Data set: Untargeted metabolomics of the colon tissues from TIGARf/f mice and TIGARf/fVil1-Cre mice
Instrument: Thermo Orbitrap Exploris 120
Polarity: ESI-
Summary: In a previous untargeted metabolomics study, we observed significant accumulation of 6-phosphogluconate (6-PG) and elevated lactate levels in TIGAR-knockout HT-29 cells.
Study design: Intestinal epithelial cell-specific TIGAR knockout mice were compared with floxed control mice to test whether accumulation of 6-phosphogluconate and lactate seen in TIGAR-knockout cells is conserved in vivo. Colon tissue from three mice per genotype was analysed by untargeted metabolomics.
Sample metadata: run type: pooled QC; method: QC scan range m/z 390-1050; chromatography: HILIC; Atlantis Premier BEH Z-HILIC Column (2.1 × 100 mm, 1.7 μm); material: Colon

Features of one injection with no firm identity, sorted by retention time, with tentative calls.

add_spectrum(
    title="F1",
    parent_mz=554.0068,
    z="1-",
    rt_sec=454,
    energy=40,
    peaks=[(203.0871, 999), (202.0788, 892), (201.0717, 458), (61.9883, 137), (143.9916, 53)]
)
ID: Formula candidates: C20H12NO18- 0.09.

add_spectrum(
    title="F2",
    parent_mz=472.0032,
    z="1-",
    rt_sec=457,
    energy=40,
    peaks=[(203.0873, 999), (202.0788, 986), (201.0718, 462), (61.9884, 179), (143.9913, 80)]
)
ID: Probably not a sample metabolite as such: copper adduct ion, CuC14H16N3O10Na-.

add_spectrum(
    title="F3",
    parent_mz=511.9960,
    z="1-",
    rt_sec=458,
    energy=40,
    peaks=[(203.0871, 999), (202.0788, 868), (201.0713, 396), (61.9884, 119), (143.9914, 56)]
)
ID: Formula candidates: C19H14NO12S2- 0.12.
